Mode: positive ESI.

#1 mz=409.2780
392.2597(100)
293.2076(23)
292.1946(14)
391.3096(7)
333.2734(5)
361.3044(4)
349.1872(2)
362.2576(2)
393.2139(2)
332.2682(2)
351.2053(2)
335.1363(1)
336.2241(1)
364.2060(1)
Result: Best ion formula, uncertain: C21H37N4O4+. Another ion of the same compound would help confirm this. Some main peaks are unassigned, so the spectrum may be mixed. tR 392 s.

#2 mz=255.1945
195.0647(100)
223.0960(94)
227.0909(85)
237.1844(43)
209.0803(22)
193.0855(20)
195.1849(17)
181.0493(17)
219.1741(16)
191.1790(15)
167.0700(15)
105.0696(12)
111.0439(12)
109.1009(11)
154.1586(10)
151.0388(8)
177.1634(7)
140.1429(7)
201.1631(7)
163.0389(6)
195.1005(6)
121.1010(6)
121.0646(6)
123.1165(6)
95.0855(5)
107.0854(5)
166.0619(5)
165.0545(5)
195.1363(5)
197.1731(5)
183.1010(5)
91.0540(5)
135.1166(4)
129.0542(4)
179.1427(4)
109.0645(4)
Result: Best ion formula, uncertain: C15H27O3+. Another ion of the same compound would help confirm this. Some main peaks are unassigned, so the spectrum may be mixed. tR 466 s.

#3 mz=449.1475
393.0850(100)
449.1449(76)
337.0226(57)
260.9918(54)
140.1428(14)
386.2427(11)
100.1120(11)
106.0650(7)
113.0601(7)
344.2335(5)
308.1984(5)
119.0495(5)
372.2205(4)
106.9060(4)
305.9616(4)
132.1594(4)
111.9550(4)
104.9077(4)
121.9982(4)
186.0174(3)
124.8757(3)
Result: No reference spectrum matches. Ranked ion formulas (unconfirmed): C20H25N4O6S+ (70% of fragment height). Neutral losses: C4H8 to 393.0850. Small ions: 140.1428 C9H18N+, 113.0601 C6H9O2+, 106.0650 C7H8N+, 100.1120 C6H14N+. tR 425 s.

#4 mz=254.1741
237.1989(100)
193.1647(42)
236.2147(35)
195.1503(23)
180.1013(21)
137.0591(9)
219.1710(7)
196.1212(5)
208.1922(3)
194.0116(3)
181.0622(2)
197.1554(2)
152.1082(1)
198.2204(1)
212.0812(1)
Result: Composition C14H24NO3+; not identified further. This scan alone may not settle the call. Some main peaks are unassigned, so the spectrum may be mixed. tR 401 s.

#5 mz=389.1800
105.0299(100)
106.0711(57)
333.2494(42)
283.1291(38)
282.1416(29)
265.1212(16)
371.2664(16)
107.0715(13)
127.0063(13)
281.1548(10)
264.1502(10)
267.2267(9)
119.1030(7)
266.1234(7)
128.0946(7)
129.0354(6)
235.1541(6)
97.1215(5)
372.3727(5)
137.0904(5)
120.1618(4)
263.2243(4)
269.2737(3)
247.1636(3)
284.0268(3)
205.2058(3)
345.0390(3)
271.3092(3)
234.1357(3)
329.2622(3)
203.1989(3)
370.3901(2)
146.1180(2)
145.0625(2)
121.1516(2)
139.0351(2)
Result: Best ion formula, uncertain: C19H25N4O5+. tR 434 s.

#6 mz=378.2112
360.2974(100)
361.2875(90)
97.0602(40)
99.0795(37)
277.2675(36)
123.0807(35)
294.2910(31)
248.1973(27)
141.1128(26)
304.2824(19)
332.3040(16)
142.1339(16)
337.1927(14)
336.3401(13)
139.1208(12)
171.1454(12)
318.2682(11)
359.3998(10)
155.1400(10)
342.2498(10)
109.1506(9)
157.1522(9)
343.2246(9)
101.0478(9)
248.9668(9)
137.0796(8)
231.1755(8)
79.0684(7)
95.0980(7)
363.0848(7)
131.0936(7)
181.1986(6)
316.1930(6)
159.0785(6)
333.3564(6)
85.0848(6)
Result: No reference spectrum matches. No confident formula. Small ions: 141.1128 C6H13N4+, 123.0807 C8H11O+. tR 451 s.

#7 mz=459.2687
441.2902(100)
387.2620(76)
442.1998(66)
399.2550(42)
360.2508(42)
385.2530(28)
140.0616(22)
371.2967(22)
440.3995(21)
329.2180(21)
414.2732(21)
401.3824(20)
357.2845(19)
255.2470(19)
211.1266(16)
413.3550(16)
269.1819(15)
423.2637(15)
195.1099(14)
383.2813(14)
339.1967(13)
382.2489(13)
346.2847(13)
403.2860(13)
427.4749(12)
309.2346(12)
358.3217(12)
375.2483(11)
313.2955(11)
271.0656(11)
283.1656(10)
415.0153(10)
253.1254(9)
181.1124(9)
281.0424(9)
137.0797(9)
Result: Best ion formula, uncertain: C22H39N2O8+. Another ion of the same compound would help confirm this. tR 449 s.

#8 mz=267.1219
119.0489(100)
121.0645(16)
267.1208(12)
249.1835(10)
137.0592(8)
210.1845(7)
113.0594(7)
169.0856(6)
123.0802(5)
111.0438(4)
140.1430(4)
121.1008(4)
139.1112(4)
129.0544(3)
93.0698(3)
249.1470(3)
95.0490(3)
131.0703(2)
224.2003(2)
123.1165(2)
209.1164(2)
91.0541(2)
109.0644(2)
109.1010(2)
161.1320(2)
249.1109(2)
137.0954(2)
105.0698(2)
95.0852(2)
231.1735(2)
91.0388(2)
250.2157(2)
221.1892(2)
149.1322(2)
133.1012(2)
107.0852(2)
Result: Best ion formula, uncertain: C14H19O5+. Confidence 0.59. tR 436 s.
Assigned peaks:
- 113.0594 C6H9O2+
- 119.0489 C8H7O+
- 121.0645 C8H9O+
- 123.0802 C8H11O+
- 137.0592 C8H9O2+
- 169.0856 C9H13O3+ loss of C5H6O2
- 267.1208 C14H19O5+ precursor

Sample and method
Organism or sample type: Homo sapiens
Mass spectrometer: LTQ Orbitrap Velos
Sample metadata: time: 48 h; treatment: mock infection; extract: MPLEx chloroform/methanol, organic phase; material: primary human airway epithelial cells; method: lipidomics, positive mode, LTQ Orbitrap Velos, HSS T3 column
Dataset: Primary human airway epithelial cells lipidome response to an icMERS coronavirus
